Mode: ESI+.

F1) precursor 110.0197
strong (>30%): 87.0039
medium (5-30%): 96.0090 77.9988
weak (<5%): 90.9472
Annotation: Reads as magnesium adduct ion (MgC2H4N3O+). Elutes at 379 s.

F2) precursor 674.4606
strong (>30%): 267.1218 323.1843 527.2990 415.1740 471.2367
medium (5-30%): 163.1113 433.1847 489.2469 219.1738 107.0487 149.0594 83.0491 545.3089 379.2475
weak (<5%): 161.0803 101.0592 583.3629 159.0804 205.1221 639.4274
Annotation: Assigned ions: 489.2469 C27H37O8+, 433.1847 C23H29O8+, 323.1843 C18H27O5+, 267.1218 C14H19O5+, 219.1738 C15H23O+, 163.1113 C11H15O+. [M+NH4]+ of C39H60O8, probably CC(C)(C)c1cc(CCC(=O)OCC(CO)(CO)COC(=O)CCc2cc(C(C)(C)C)c(O)c(C(C)(C)C)c2)cc(C(C)(C)C)c1O. Likely class: Benzene and substituted derivatives. Elutes at 387 s.
Structure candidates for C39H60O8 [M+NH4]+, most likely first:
  CC(C)(C)c1cc(CCC(=O)OCC(CO)(CO)COC(=O)CCc2cc(C(C)(C)C)c(O)c(C(C)(C)C)c2)cc(C(C)(C)C)c1O (0.77)
  not listed (0.23)

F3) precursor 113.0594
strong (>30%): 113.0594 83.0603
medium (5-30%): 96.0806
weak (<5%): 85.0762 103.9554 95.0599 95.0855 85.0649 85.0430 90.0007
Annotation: Likely formula C6H8O2 ([M+H]+, ion C6H9O2+). Elutes at 397 s.

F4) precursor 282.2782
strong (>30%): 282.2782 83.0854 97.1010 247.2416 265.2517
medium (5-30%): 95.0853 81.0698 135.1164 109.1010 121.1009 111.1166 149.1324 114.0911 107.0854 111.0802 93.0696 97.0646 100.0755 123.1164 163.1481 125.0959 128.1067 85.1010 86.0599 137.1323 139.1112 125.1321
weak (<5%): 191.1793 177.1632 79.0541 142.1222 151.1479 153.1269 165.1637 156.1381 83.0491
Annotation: Fragment formulas: 265.2517 C18H33O+, 247.2416 C18H31+, 97.1010 C7H13+, 95.0853 C7H11+, 83.0854 C6H11+, 81.0698 C6H9+. A weak lead: FA 18:1 amide, C18H35NO, [M+H]+. Elutes at 380 s.

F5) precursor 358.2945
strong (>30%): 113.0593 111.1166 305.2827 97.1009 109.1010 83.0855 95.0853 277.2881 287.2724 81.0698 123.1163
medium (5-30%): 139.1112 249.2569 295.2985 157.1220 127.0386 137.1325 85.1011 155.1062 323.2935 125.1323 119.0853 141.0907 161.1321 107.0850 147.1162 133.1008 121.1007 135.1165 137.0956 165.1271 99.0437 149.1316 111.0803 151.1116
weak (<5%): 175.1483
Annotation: Main product ions: 113.0593 C6H9O2+, 111.1166 C8H15+, 97.1009 C7H13+. Likely formula C20H36O4 ([M+NH4]+, ion C20H40NO4+). Elutes at 393 s.

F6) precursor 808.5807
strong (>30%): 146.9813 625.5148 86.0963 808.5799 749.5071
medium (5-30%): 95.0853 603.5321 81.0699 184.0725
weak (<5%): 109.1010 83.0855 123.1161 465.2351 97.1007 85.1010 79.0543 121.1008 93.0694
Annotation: Fragments: 749.5071 C41H75NaO8P+, 146.9813 C2H5NaO4P+, 109.1010 C8H13+, 95.0853 C7H11+, 86.0963 C5H12N+, 81.0699 C6H9+. Likely formula C44H84NO8P ([M+Na]+, ion C44H84NNaO8P+). Likely class: Glycerophospholipids. Elutes at 402 s.

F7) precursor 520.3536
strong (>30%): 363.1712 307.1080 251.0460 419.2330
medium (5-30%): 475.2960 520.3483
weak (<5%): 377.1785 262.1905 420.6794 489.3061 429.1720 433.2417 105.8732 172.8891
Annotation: Assigned ions: 363.1712 C20H28O4P+, 307.1080 C16H20O4P+, 251.0460 C12H12O4P+. [M+NH4]+ of C30H47O4P; best candidate, uncertain: bis(2,4-ditert-butylphenyl) ethyl phosphate, CCOP(=O)(Oc1ccc(C(C)(C)C)cc1C(C)(C)C)Oc1ccc(C(C)(C)C)cc1C(C)(C)C. Elutes at 380 s.
Structure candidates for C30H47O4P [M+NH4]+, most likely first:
  bis(2,4-ditert-butylphenyl) ethyl phosphate, CCOP(=O)(Oc1ccc(C(C)(C)C)cc1C(C)(C)C)Oc1ccc(C(C)(C)C)cc1C(C)(C)C (0.64)
  not listed (0.36)

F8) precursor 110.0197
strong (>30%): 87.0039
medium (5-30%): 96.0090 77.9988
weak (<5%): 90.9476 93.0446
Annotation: Reads as magnesium adduct ion (MgC2H4N3O+). Elutes at 410 s.

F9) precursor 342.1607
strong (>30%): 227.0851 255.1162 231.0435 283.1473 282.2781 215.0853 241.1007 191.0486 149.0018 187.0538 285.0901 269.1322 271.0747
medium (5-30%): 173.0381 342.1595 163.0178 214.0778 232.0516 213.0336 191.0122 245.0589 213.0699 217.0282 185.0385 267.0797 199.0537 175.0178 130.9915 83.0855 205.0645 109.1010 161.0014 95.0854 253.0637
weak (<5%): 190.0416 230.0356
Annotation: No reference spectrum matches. Candidate ion formulas, none certain: C19H21FN3O2+, score 0.08. Fragments with one fitting formula: 109.1010 C8H13+, 95.0854 C7H11+, 83.0855 C6H11+. Elutes at 385 s.

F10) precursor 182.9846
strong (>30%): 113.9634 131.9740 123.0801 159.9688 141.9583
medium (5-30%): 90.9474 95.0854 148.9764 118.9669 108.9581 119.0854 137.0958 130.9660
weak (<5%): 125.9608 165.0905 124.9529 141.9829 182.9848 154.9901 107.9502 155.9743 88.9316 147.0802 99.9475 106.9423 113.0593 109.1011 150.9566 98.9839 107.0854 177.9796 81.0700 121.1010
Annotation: Reads as inorganic or metal-containing ion. Elutes at 405 s.

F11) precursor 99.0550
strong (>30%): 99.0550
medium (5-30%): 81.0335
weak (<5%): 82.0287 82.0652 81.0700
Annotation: Likely formula C4H6N2O ([M+H]+, ion C4H7N2O+). Elutes at 394 s.

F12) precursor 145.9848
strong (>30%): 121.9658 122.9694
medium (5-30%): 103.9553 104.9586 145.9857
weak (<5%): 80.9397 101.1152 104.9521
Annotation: Reads as inorganic or metal-containing ion. Elutes at 413 s.

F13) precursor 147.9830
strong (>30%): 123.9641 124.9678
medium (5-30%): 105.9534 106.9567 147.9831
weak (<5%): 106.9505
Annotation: Reads as inorganic or metal-containing ion. Elutes at 411 s.

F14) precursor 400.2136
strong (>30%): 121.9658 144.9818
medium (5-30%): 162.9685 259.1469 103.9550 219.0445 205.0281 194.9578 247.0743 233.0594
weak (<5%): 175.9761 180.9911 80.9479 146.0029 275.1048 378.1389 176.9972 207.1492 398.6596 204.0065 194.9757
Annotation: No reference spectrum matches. Candidate ion formulas, none certain: C20H34NO5S+, score 0.11. Elutes at 402 s.

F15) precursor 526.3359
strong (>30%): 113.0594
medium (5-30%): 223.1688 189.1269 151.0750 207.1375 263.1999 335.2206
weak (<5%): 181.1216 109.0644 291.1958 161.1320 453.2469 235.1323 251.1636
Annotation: Assigned ions: 223.1688 C14H23O2+, 189.1269 C13H17O+, 113.0594 C6H9O2+. Likely formula C28H44O8 ([M+NH4]+, ion C28H48NO8+). Elutes at 383 s.

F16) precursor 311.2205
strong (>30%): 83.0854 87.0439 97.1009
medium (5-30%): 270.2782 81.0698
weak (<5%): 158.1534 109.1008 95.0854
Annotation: Assigned ions: 97.1009 C7H13+, 87.0439 C4H7O2+, 83.0854 C6H11+, 81.0698 C6H9+. Likely formula C18H30O4 ([M+H]+, ion C18H31O4+). Elutes at 384 s.
Structure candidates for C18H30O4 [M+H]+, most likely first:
  10-(2-methylprop-2-enoyloxy)decyl 2-methylprop-2-enoate, C=C(C)C(=O)OCCCCCCCCCCOC(=O)C(=C)C (0.26)
  C=C(C)C(=O)OCCC(CCCCC)CCOC(=O)C(=C)C (0.03)
  C=C(C)C(=O)OCC(CCC)(CCCC)COC(=O)C(=C)C (0.03)
  not listed (0.68)

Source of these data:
Species: Homo sapiens
Acquired on: Q Exactive
Preparation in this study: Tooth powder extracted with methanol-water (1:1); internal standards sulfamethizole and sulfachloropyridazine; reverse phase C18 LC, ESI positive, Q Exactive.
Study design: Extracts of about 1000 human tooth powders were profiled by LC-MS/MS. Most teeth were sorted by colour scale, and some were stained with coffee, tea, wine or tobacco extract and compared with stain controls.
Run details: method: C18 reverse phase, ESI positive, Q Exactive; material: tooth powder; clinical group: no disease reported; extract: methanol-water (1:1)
Dataset: phase2 1000 teeth
MassIVE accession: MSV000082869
